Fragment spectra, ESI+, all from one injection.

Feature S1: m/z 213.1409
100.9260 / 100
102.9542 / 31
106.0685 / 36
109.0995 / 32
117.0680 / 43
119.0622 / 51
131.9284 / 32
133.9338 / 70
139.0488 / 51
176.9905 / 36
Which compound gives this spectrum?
Unknown. RT 985 s.

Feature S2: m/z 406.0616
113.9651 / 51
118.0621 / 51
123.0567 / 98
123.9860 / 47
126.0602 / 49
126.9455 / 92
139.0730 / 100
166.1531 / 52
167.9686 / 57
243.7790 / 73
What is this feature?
Unassigned. RT 987 s.

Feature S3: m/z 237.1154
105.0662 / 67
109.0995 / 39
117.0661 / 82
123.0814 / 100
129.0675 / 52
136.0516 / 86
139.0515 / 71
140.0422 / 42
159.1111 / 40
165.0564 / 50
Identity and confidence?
No annotation. RT 992 s.

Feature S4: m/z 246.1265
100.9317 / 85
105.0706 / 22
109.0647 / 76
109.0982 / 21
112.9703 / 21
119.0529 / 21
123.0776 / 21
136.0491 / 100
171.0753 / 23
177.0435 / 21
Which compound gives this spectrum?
By mass alone: 105.0706 C8H9+. RT 993 s.

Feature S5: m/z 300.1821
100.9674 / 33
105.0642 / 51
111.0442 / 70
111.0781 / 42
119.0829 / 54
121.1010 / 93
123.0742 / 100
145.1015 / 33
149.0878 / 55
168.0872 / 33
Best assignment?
By mass alone: 121.1010 C9H13+, 111.0442 C6H7O2+. RT 1003 s.

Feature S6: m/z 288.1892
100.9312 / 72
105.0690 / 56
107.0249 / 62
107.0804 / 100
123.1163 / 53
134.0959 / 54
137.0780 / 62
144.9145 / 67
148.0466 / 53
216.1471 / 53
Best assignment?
Unassigned. RT 1006 s.

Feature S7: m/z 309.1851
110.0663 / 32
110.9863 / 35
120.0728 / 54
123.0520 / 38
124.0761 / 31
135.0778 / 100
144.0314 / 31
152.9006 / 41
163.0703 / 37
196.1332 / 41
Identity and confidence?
No annotation. RT 1011 s.

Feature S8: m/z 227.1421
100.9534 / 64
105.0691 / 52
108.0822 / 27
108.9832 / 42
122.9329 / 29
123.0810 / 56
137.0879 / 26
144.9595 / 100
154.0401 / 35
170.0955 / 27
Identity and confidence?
By mass alone: 105.0691 C8H9+. RT 1019 s.

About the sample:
Listed for the study as a whole: rat, mouse
MS platform: 6530 QTOF/MS
Preparation in this study: Plasma samples from orally dosed animals analysed by LC-MS/MS on an Agilent 6530 QTOF.
Material: plasma
Study: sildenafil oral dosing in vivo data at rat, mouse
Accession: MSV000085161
